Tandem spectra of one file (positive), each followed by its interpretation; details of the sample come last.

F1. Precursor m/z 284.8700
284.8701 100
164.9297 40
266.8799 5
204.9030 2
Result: Likely inorganic or metal-containing ion. Eluted at 114 s.

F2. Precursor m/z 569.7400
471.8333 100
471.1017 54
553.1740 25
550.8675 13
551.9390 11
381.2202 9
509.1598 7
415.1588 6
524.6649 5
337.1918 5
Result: Likely inorganic or metal-containing ion. A better scan would help confirm this. Eluted at 113 s.

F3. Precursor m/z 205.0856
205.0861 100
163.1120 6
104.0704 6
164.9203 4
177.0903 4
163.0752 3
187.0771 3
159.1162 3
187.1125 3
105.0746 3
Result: Ion formula C12H13O3+; adduct and structure open. A better scan would help confirm this. Eluted at 193 s.

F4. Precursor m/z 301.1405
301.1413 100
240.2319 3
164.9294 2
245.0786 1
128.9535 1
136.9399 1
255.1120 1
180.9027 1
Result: Best ion formula, uncertain: C16H22NaO4+. Eluted at 166 s.

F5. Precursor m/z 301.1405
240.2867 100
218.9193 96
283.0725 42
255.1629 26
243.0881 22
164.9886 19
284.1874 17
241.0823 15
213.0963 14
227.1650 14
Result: Best ion formula, uncertain: C16H22NaO4+. A better scan would help confirm this. Some main peaks are unassigned, so the spectrum may be mixed. Eluted at 167 s.

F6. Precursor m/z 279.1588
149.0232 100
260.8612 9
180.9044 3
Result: C16H23O4+; most likely C16H22O4 as [M+H]+. No structure assigned. Class: Benzene and substituted derivatives. Eluted at 206 s.
Possible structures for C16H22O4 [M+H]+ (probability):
  0.30 Dibutyl phthalate, CCCCOC(=O)c1ccccc1C(=O)OCCCC
  0.11 MEHP, CCCCC(CC)COC(=O)c1ccccc1C(=O)O
  0.10 Diisobutyl phthalate, CC(C)COC(=O)c1ccccc1C(=O)OCC(C)C
  0.06 Octyl hydrogen phthalate, CCCCCCCCOC(=O)c1ccccc1C(=O)O
  0.43 not listed

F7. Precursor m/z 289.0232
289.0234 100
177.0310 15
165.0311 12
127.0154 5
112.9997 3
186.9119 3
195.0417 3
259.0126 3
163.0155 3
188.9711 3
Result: [M+H]+ of C7H14O8P2, probably COP1(=O)OCC2(CO1)COP(=O)(OC)OC2. Eluted at 154 s.
Possible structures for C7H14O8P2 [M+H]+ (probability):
  0.77 COP1(=O)OCC2(CO1)COP(=O)(OC)OC2
  0.23 not listed

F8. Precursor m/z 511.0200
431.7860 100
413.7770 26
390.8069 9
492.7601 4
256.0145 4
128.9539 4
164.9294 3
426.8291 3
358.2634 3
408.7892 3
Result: Likely inorganic or metal-containing ion. Eluted at 175 s.

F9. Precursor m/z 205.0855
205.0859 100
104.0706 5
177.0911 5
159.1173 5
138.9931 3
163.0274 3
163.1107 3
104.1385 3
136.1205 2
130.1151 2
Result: Best ion formula, uncertain: C12H13O3+. A better scan would help confirm this. Eluted at 214 s.

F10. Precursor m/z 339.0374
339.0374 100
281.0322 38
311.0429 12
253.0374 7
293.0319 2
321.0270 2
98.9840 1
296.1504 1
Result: Likely metal adduct ion. Eluted at 134 s.

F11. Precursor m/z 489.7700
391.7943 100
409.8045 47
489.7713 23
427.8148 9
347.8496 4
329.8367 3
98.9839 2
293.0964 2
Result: Likely inorganic or metal-containing ion. Eluted at 126 s.

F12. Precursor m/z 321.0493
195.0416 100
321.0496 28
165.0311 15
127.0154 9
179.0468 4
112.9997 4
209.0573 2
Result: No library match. Ranked ion formulas (unconfirmed): C8H19O9P2+, score 0.59. The first would be C8H18O9P2 as [M+H]+. Assuming C8H19O9P2+: main product ions: 195.0416 C6H12O5P+, 165.0311 C5H10O4P+, 127.0154 C2H8O4P+. Eluted at 140 s.

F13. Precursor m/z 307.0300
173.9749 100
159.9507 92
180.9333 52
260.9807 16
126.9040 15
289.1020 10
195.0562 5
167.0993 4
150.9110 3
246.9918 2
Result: Likely inorganic or metal-containing ion. Eluted at 137 s.

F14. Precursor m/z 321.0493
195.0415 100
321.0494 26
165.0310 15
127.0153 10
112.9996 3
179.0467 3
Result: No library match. Ranked ion formulas (unconfirmed): C8H19O9P2+, score 0.59; C14H15ClNaO5+, score 0.09. The first would be C8H18O9P2 as [M+H]+. Assuming C8H19O9P2+: main product ions: 195.0415 C6H12O5P+, 165.0310 C5H10O4P+. Eluted at 157 s.

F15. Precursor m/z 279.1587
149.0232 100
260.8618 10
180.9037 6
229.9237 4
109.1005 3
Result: C16H23O4+; most likely C16H22O4 as [M+H]+. No structure assigned. Eluted at 197 s.
Possible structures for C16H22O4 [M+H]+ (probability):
  0.30 Dibutyl phthalate, CCCCOC(=O)c1ccccc1C(=O)OCCCC
  0.11 MEHP, CCCCC(CC)COC(=O)c1ccccc1C(=O)O
  0.10 Diisobutyl phthalate, CC(C)COC(=O)c1ccccc1C(=O)OCC(C)C
  0.06 Octyl hydrogen phthalate, CCCCCCCCOC(=O)c1ccccc1C(=O)O
  0.43 not listed

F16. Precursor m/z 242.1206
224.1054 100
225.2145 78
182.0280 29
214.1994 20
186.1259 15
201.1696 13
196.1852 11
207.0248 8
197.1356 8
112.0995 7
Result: Best ion formula, uncertain: C12H20NO2S+. A better scan would help confirm this. Some main peaks are unassigned, so the spectrum may be mixed. Eluted at 210 s.

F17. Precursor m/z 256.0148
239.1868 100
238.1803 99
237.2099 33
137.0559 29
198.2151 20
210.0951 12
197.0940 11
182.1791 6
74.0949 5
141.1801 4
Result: Best ion formula, uncertain: C9H8Cl2N5+. A better scan would help confirm this. Some main peaks are unassigned, so the spectrum may be mixed. Eluted at 179 s.

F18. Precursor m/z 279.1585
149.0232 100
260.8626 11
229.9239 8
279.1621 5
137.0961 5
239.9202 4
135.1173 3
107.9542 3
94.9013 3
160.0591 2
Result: C16H23O4+; most likely C16H22O4 as [M+H]+. No structure assigned. Class: Benzene and substituted derivatives. Eluted at 122 s.
Possible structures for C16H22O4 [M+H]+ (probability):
  0.30 Dibutyl phthalate, CCCCOC(=O)c1ccccc1C(=O)OCCCC
  0.11 MEHP, CCCCC(CC)COC(=O)c1ccccc1C(=O)O
  0.10 Diisobutyl phthalate, CC(C)COC(=O)c1ccccc1C(=O)OCC(C)C
  0.06 Octyl hydrogen phthalate, CCCCCCCCOC(=O)c1ccccc1C(=O)O
  0.43 not listed

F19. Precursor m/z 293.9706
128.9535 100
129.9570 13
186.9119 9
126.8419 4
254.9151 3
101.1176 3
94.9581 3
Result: Likely inorganic or metal-containing ion. Eluted at 160 s.

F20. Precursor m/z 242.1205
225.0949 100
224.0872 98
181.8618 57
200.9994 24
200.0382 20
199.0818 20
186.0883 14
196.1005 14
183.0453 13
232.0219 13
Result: Best ion formula, uncertain: C12H20NO2S+. Eluted at 119 s.

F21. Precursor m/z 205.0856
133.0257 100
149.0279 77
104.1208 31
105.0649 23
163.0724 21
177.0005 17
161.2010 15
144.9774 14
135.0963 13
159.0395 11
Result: Best ion formula, uncertain: C12H13O3+. A better scan would help confirm this. Some main peaks are unassigned, so the spectrum may be mixed. Eluted at 194 s.

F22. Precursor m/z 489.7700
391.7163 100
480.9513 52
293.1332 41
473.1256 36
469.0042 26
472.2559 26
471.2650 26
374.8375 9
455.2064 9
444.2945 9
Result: Likely inorganic or metal-containing ion. A better scan would help confirm this. Eluted at 127 s.

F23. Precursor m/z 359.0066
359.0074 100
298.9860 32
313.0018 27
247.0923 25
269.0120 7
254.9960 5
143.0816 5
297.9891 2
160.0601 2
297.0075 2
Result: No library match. No confident formula. Losses from the precursor: CH2O2 to 313.0018, C2H4O2 to 298.9860. Low-mass fragments fit 143.0816 C6H11N2O2+. Eluted at 132 s.

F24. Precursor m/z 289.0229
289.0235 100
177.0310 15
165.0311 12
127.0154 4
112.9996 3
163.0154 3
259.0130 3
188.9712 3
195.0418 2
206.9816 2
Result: [M+H]+ of C7H14O8P2, probably COP1(=O)OCC2(CO1)COP(=O)(OC)OC2. Eluted at 145 s.
Possible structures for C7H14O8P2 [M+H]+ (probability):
  0.78 COP1(=O)OCC2(CO1)COP(=O)(OC)OC2
  0.22 not listed

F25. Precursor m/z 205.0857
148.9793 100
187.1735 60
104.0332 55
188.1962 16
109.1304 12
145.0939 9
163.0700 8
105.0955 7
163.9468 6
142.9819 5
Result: Best ion formula, uncertain: C12H13O3+. A better scan would help confirm this. Some main peaks are unassigned, so the spectrum may be mixed. Eluted at 205 s.

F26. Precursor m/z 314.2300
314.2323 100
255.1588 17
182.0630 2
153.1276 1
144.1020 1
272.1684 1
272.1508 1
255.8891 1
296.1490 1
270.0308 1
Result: Best ion formula, uncertain: C17H32NO4+. Eluted at 195 s.

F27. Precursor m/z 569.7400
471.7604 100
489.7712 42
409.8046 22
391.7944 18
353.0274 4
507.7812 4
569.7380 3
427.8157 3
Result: Likely inorganic or metal-containing ion. Eluted at 123 s.

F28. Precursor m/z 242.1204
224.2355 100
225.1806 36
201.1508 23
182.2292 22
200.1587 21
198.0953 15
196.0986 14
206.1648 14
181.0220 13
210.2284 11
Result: Best ion formula, uncertain: C12H20NO2S+. A better scan would help confirm this. Some main peaks are unassigned, so the spectrum may be mixed. Eluted at 193 s.

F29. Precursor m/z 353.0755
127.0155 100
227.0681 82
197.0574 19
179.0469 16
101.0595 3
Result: C9H23O10P2+; most likely C9H22O10P2 as [M+H]+. No structure assigned. Eluted at 151 s.
Possible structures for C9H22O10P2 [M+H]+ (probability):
  0.18 COP(=O)(OC)OCC(CO)(CO)COP(=O)(OC)OC (in silico)
  0.82 not listed

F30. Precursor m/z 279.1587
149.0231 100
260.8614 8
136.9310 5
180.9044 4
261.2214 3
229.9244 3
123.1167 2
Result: C16H23O4+; most likely C16H22O4 as [M+H]+. No structure assigned. Eluted at 188 s.
Possible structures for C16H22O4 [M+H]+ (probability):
  0.30 Dibutyl phthalate, CCCCOC(=O)c1ccccc1C(=O)OCCCC
  0.11 MEHP, CCCCC(CC)COC(=O)c1ccccc1C(=O)O
  0.10 Diisobutyl phthalate, CC(C)COC(=O)c1ccccc1C(=O)OCC(C)C
  0.06 Octyl hydrogen phthalate, CCCCCCCCOC(=O)c1ccccc1C(=O)O
  0.43 not listed

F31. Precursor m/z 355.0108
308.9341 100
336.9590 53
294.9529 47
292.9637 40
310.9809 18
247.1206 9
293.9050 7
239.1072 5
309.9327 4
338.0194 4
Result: Likely inorganic or metal-containing ion. Eluted at 129 s.

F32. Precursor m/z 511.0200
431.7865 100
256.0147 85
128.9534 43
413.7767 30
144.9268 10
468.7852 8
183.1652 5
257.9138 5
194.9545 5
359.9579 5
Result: Likely inorganic or metal-containing ion. Eluted at 166 s.

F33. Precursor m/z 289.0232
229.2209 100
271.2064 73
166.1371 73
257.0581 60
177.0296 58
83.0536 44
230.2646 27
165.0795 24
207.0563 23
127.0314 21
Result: Ion formula C7H15O8P2+; adduct and structure open. A better scan would help confirm this. Some main peaks are unassigned, so the spectrum may be mixed. Eluted at 155 s.

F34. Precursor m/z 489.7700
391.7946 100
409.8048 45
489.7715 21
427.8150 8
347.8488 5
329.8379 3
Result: Likely inorganic or metal-containing ion. Eluted at 113 s.

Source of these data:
Species: Homo sapiens
Instrument: LTQ Velos ETD
Study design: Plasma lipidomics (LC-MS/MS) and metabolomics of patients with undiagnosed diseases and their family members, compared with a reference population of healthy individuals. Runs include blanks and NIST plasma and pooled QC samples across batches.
Material: blood plasma
Clinical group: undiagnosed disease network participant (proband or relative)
Method: LC-MS/MS lipidomics, positive mode
Dataset: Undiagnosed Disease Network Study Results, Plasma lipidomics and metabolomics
